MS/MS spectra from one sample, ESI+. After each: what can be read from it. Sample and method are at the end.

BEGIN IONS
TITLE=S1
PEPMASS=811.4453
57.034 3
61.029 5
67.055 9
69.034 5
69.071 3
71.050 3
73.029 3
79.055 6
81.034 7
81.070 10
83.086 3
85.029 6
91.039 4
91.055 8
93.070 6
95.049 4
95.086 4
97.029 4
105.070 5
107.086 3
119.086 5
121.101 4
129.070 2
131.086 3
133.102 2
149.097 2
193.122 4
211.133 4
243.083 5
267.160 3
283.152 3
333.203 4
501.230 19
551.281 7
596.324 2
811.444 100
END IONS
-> Best ion formula, uncertain: C40H68NaO15+. Collision energy 27.5.
Peaks: m/z 57.034 C3H5O+; m/z 61.029 C2H5O2+; m/z 67.055 C5H7+; m/z 69.034 C4H5O+; m/z 69.071 C5H9+; m/z 71.050 C4H7O+; m/z 73.029 C3H5O2+; m/z 79.055 C6H7+; m/z 81.034 C5H5O+; m/z 81.070 C6H9+; m/z 83.086 C6H11+; m/z 85.029 C4H5O2+; m/z 91.039 C3H7O3+; m/z 91.055 C7H7+; m/z 93.070 C7H9+; m/z 95.049 C6H7O+; m/z 95.086 C7H11+; m/z 97.029 C5H5O2+; m/z 105.070 C8H9+; m/z 107.086 C8H11+; m/z 119.086 C9H11+; m/z 121.101 C9H13+; m/z 129.070 C10H9+; m/z 131.086 C10H11+; m/z 133.102 C10H13+; m/z 149.097 C10H13O+; m/z 193.122 C12H17O2+; m/z 211.133 C12H19O3+; m/z 243.083 C9H16NaO6+; m/z 267.160 C15H23O4+; m/z 283.152 C13H24NaO5+; m/z 333.203 C18H30NaO4+; m/z 501.230 C22H38NaO11+; m/z 551.281 C27H44NaO10+; m/z 811.444 C40H68NaO15+ precursor

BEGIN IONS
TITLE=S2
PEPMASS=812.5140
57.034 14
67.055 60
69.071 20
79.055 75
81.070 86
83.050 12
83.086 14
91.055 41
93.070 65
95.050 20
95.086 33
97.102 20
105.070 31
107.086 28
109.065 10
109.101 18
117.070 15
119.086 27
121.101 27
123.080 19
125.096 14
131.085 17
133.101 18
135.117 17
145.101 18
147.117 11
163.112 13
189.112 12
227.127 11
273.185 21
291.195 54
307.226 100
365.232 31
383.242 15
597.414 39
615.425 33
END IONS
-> Best ion formula, uncertain: C43H74NO13+. Collision energy 27.5.
Peaks: m/z 57.034 C3H5O+; m/z 67.055 C5H7+; m/z 69.071 C5H9+; m/z 79.055 C6H7+; m/z 81.070 C6H9+; m/z 83.050 C5H7O+; m/z 83.086 C6H11+; m/z 91.055 C7H7+; m/z 93.070 C7H9+; m/z 95.050 C6H7O+; m/z 95.086 C7H11+; m/z 97.102 C7H13+; m/z 105.070 C8H9+; m/z 107.086 C8H11+; m/z 109.065 C7H9O+; m/z 109.101 C8H13+; m/z 117.070 C9H9+; m/z 119.086 C9H11+; m/z 121.101 C9H13+; m/z 123.080 C8H11O+; m/z 125.096 C8H13O+; m/z 131.085 C10H11+; m/z 133.101 C10H13+; m/z 135.117 C10H15+; m/z 145.101 C11H13+; m/z 147.117 C11H15+; m/z 163.112 C11H15O+; m/z 189.112 C9H17O4+; m/z 227.127 C12H19O4+; m/z 273.185 C18H25O2+; m/z 291.195 C18H27O3+; m/z 307.226 C19H31O3+; m/z 365.232 C21H33O5+; m/z 383.242 C21H35O6+; m/z 615.425 C37H59O7+

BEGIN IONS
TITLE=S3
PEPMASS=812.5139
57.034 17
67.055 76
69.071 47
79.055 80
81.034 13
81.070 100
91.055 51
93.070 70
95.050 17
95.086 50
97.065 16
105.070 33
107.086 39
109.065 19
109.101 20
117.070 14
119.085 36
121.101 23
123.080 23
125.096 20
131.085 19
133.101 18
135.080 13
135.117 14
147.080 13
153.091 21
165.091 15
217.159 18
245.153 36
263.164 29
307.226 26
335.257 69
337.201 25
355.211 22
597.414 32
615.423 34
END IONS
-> Best ion formula, uncertain: C43H74NO13+. Collision energy 27.5.
Peaks: m/z 57.034 C3H5O+; m/z 67.055 C5H7+; m/z 69.071 C5H9+; m/z 79.055 C6H7+; m/z 81.034 C5H5O+; m/z 81.070 C6H9+; m/z 91.055 C7H7+; m/z 93.070 C7H9+; m/z 95.050 C6H7O+; m/z 95.086 C7H11+; m/z 97.065 C6H9O+; m/z 105.070 C8H9+; m/z 107.086 C8H11+; m/z 109.065 C7H9O+; m/z 109.101 C8H13+; m/z 117.070 C9H9+; m/z 119.085 C9H11+; m/z 121.101 C9H13+; m/z 123.080 C8H11O+; m/z 125.096 C8H13O+; m/z 131.085 C10H11+; m/z 133.101 C10H13+; m/z 135.080 C9H11O+; m/z 135.117 C10H15+; m/z 147.080 C10H11O+; m/z 153.091 C9H13O2+; m/z 165.091 C10H13O2+; m/z 217.159 C15H21O+; m/z 245.153 C16H21O2+; m/z 263.164 C16H23O3+; m/z 307.226 C19H31O3+; m/z 335.257 C21H35O3+; m/z 337.201 C19H29O5+; m/z 355.211 C19H31O6+

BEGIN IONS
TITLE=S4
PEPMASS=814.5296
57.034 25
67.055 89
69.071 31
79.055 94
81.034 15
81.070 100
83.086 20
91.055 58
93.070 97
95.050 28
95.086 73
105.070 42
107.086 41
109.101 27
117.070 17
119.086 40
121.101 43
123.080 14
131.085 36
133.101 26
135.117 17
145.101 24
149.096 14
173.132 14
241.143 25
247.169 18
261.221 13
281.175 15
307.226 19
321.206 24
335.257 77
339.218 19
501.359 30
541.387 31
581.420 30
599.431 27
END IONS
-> Fragments with one fitting formula: 173.132 C13H17+, 145.101 C11H13+, 135.117 C10H15+, 133.101 C10H13+, 131.085 C10H11+, 121.101 C9H13+, 119.086 C9H11+, 117.070 C9H9+, 109.101 C8H13+, 107.086 C8H11+, 105.070 C8H9+, 95.086 C7H11+, 95.050 C6H7O+, 93.070 C7H9+, 91.055 C7H7+, 83.086 C6H11+, 81.070 C6H9+, 81.034 C5H5O+, 79.055 C6H7+, 69.071 C5H9+, 67.055 C5H7+. Possible markers: 91.055 (benzyl or tropylium). Collision energy 27.5.

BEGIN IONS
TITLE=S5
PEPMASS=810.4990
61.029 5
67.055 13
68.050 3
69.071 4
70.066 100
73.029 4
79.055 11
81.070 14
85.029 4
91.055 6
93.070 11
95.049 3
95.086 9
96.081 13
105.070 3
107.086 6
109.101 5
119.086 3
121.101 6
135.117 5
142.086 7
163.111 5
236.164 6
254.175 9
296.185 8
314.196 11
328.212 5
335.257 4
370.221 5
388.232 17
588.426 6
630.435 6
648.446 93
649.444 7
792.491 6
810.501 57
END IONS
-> Best ion formula, uncertain: C43H72NO13+. Collision energy 27.5.
Peaks: m/z 61.029 C2H5O2+; m/z 67.055 C5H7+; m/z 70.066 C4H8N+; m/z 79.055 C6H7+; m/z 81.070 C6H9+; m/z 91.055 C7H7+; m/z 93.070 C7H9+; m/z 95.086 C7H11+; m/z 96.081 C6H10N+; m/z 107.086 C8H11+; m/z 109.101 C8H13+; m/z 121.101 C9H13+; m/z 135.117 C10H15+; m/z 142.086 C7H12NO2+; m/z 163.111 C11H15O+; m/z 236.164 C14H22NO2+; m/z 254.175 C14H24NO3+; m/z 296.185 C16H26NO4+; m/z 314.196 C16H28NO5+; m/z 328.212 C17H30NO5+; m/z 388.232 C19H34NO7+; m/z 588.426 C35H58NO6+; m/z 649.444 C41H61O6+; m/z 792.491 C43H70NO12+; m/z 810.501 C43H72NO13+ precursor

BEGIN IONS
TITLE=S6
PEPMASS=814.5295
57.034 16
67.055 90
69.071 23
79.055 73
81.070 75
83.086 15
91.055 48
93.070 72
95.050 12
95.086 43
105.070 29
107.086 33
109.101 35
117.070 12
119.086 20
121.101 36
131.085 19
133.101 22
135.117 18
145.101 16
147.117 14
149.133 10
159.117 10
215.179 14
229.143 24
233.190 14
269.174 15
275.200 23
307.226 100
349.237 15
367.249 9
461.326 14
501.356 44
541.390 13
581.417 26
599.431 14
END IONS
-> Fragments with one fitting formula: 159.117 C12H15+, 149.133 C11H17+, 147.117 C11H15+, 145.101 C11H13+, 135.117 C10H15+, 133.101 C10H13+, 131.085 C10H11+, 121.101 C9H13+, 119.086 C9H11+, 117.070 C9H9+, 109.101 C8H13+, 107.086 C8H11+, 105.070 C8H9+, 95.086 C7H11+, 95.050 C6H7O+, 93.070 C7H9+, 91.055 C7H7+, 83.086 C6H11+, 81.070 C6H9+, 79.055 C6H7+, 69.071 C5H9+, 67.055 C5H7+. Possible markers: 91.055 (benzyl or tropylium). Collision energy 27.5.

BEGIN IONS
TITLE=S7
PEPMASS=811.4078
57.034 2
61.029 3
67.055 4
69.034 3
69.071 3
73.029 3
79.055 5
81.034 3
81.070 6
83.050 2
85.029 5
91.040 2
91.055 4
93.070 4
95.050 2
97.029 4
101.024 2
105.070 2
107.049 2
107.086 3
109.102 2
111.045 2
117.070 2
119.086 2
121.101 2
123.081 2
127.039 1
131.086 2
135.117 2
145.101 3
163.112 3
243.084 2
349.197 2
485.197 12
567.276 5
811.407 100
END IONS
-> Fragments with one fitting formula: 163.112 C11H15O+, 145.101 C11H13+, 135.117 C10H15+, 131.086 C10H11+, 123.081 C8H11O+, 121.101 C9H13+, 119.086 C9H11+, 117.070 C9H9+, 111.045 C6H7O2+, 109.102 C8H13+, 107.086 C8H11+, 107.049 C7H7O+, 105.070 C8H9+, 101.024 C4H5O3+, 97.029 C5H5O2+, 95.050 C6H7O+, 93.070 C7H9+, 91.055 C7H7+, 91.040 C3H7O3+, 85.029 C4H5O2+, 83.050 C5H7O+, 81.070 C6H9+, 81.034 C5H5O+, 79.055 C6H7+, 73.029 C3H5O2+, 69.071 C5H9+, 69.034 C4H5O+, 67.055 C5H7+, 61.029 C2H5O2+, 57.034 C3H5O+. Possible markers: 91.055 (benzyl or tropylium). Collision energy 27.5.

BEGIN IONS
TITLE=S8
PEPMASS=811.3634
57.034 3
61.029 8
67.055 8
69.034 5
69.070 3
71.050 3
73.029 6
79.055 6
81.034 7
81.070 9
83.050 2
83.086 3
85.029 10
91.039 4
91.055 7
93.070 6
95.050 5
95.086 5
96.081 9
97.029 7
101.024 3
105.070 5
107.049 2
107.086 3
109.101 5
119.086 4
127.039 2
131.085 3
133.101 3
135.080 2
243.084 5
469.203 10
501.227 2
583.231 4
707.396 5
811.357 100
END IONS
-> Fragments with one fitting formula: 135.080 C9H11O+, 133.101 C10H13+, 131.085 C10H11+, 127.039 C6H7O3+, 119.086 C9H11+, 109.101 C8H13+, 107.086 C8H11+, 107.049 C7H7O+, 105.070 C8H9+, 101.024 C4H5O3+, 97.029 C5H5O2+, 96.081 C6H10N+, 95.086 C7H11+, 95.050 C6H7O+, 93.070 C7H9+, 91.055 C7H7+, 91.039 C3H7O3+, 85.029 C4H5O2+, 83.086 C6H11+, 83.050 C5H7O+, 81.070 C6H9+, 81.034 C5H5O+, 79.055 C6H7+, 73.029 C3H5O2+, 71.050 C4H7O+, 69.070 C5H9+, 69.034 C4H5O+, 67.055 C5H7+, 61.029 C2H5O2+, 57.034 C3H5O+. Possible markers: 91.055 (benzyl or tropylium). Collision energy 27.5.

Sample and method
Organism listed for the study: Aconitum carmichaelii
Acquired on: Q Exactive
Project: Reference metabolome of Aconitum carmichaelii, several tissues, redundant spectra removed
